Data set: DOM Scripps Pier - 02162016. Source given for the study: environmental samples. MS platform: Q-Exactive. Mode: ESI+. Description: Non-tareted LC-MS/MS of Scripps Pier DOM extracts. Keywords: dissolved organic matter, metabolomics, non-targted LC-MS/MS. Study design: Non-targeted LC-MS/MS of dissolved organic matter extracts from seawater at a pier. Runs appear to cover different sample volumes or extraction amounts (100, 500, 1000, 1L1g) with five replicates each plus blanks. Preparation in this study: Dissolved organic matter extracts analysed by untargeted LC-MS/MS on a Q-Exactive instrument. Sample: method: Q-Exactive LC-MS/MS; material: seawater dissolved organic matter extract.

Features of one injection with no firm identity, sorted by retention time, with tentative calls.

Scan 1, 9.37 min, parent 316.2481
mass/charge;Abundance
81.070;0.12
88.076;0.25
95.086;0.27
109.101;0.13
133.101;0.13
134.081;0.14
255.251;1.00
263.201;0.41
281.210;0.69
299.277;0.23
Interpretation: Composition C17H34NO4+; not identified further.

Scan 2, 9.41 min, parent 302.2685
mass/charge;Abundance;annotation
86.060;0.02;
102.055;0.20;C4H8NO2+
116.071;0.52;C5H10NO2+
224.238;0.02;C15H30N+
239.201;0.02;
267.196;0.04;
284.258;0.03;C17H34NO2+
302.269;1.00;precursor
Interpretation: [M+H]+ of C17H35NO3; probably CCCCCCCCCCCCCNC(C(=O)O)C(C)O or a near isomer.
Ranked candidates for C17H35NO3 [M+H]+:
  CCCCCCCCCCCCCNC(C(=O)O)C(C)O: 72%
  none of these: 28%

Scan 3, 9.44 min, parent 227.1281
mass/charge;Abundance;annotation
83.086;0.18;C6H11+
90.977;1.00;
95.086;0.38;C7H11+
107.086;0.34;C8H11+
109.101;0.20;C8H13+
121.101;0.33;C9H13+
135.117;0.42;C10H15+
149.133;0.24;C11H17+
163.112;0.30;C11H15O+
227.126;0.48;precursor
Interpretation: Ion C12H19O4+, likely [M+H]+ of C12H18O4; structure open.

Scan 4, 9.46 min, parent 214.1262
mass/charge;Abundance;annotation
95.086;0.03;
102.001;1.00;C3H4NOS+
214.126;0.56;precursor
Interpretation: Ion C11H20NOS+, likely [M+H]+ of C11H19NOS; structure open.
Ranked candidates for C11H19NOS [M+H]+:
  Octhilinone, CCCCCCCCn1sccc1=O: 22%
  none of these: 78%

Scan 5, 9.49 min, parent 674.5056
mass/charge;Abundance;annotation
99.081;0.06;C6H11O+
115.075;0.14;C6H11O2+
117.091;1.00;C6H13O2+
175.133;0.48;C9H19O3+
233.175;0.13;C12H25O4+
447.348;0.06;
Interpretation: [M+NH4]+ of C33H68O12, probably PPG (11), CC(O)COC(C)COC(C)COC(C)COC(C)COC(C)COC(C)COC(C)COC(C)COC(C)COC(C)CO. Likely class: Organooxygen compounds.
Ranked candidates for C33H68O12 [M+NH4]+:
  PPG (11), CC(O)COC(C)COC(C)COC(C)COC(C)COC(C)COC(C)COC(C)COC(C)COC(C)COC(C)CO: 71%
  none of these: 29%

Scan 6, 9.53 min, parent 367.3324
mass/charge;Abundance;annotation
81.070;0.02;
149.133;0.01;
166.159;0.06;C11H20N+
183.186;0.46;C11H23N2+
184.170;0.04;C11H22NO+
349.322;0.39;C22H41N2O+
367.333;1.00;precursor
Interpretation: [M+H]+ of C22H42N2O2, probably 1,13-diazacyclotetracosane-2,14-dione, O=C1CCCCCCCCCCNC(=O)CCCCCCCCCCN1.
Ranked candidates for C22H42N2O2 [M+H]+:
  1,13-diazacyclotetracosane-2,14-dione, O=C1CCCCCCCCCCNC(=O)CCCCCCCCCCN1: 77%
  none of these: 23%

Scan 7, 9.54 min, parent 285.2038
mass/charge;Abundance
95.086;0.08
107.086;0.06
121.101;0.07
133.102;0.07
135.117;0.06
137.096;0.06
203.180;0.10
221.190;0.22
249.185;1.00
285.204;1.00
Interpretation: Composition C14H30NaO4+; not identified further. This ion alone may not settle the call.

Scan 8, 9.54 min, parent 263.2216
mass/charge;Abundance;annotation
89.060;1.00;
107.071;0.04;C4H11O3+ (*OCCOCCO)
133.086;0.21;
151.097;0.28;C6H15O4+ (*OCCOCCOCCO)
245.154;0.04;
Interpretation: [M+H]+ of C14H30O4, probably 2-[2-(2-octoxyethoxy)ethoxy]ethanol, CCCCCCCCOCCOCCOCCO. Likely class: Organooxygen compounds.
Ranked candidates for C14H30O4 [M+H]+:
  2-[2-(2-octoxyethoxy)ethoxy]ethanol, CCCCCCCCOCCOCCOCCO: 77%
  2-[2-[2-(2-ethylhexoxy)ethoxy]ethoxy]ethanol, CCCCC(CC)COCCOCCOCCO: 3%
  none of these: 20%

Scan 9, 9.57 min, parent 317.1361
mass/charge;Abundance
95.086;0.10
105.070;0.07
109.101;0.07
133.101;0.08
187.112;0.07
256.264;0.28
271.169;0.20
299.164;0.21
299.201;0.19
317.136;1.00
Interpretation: Composition C16H22NaO5+; not identified further. This ion alone may not settle the call.

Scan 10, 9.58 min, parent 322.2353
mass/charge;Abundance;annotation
109.101;0.05;C8H13+
115.075;0.07;C6H11O2+
157.122;0.17;C9H17O2+
198.066;0.04;
229.205;0.04;
232.212;0.04;
259.170;0.06;
290.178;0.04;
303.818;0.04;
322.236;1.00;precursor
Interpretation: Ion formula probably C17H33NNaO3+. This ion alone may not settle the call.

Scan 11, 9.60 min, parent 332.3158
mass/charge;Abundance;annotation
88.076;0.15;C4H10NO+
95.086;0.06;C7H11+
107.086;0.04;C8H11+
109.101;0.05;C8H13+
118.086;0.37;C5H12NO2+
135.117;0.15;C10H15+
191.180;0.06;
270.279;0.20;C17H36NO+
300.289;0.21;C18H38NO2+
332.316;1.00;precursor
Interpretation: Ion formula probably C19H42NO3+.

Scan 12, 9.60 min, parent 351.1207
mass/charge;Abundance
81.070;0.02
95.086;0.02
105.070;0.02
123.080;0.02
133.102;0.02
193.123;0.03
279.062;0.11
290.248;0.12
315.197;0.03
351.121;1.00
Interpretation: Small ions: 133.102 C10H13+, 123.080 C8H11O+, 105.070 C8H9+, 95.086 C7H11+, 81.070 C6H9+.

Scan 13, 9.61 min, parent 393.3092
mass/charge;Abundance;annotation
85.065;0.05;C5H9O+
95.086;0.04;C7H11+
121.101;0.05;C9H13+
125.096;0.05;C8H13O+
126.053;0.33;C4H9NNaO2+
160.810;0.04;
268.262;0.21;
290.245;0.29;C17H33NNaO+
335.303;0.40;C19H40N2NaO+
393.308;1.00;precursor
Interpretation: [M+Na]+ of C21H42N2O3; probably Myristamidopropyl betaine, CCCCCCCCCCCCCC(=O)NCCC[N+](C)(C)CC(=O)[O-] or a near isomer. Likely class: Carboxylic acids and derivatives.
Ranked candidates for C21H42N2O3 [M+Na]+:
  Myristamidopropyl betaine, CCCCCCCCCCCCCC(=O)NCCC[N+](C)(C)CC(=O)[O-]: 72%
  none of these: 28%

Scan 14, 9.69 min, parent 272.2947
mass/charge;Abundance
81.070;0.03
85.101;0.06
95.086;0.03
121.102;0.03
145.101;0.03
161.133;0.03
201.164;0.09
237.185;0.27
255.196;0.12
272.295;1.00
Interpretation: Small ions: 85.101 C6H13+.

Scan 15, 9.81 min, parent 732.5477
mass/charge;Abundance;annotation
99.081;0.05;C6H11O+
115.076;0.11;C6H11O2+
117.091;1.00;C6H13O2+
175.133;0.37;C9H19O3+
233.175;0.13;C12H25O4+
447.347;0.08;
Interpretation: [M+NH4]+ of C36H74O13, probably PPG (12), CC(O)COC(C)COC(C)COC(C)COC(C)COC(C)COC(C)COC(C)COC(C)COC(C)COC(C)COC(C)CO. Likely class: Organooxygen compounds.
Ranked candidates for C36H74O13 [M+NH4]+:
  PPG (12), CC(O)COC(C)COC(C)COC(C)COC(C)COC(C)COC(C)COC(C)COC(C)COC(C)COC(C)COC(C)CO: 89%
  none of these: 11%
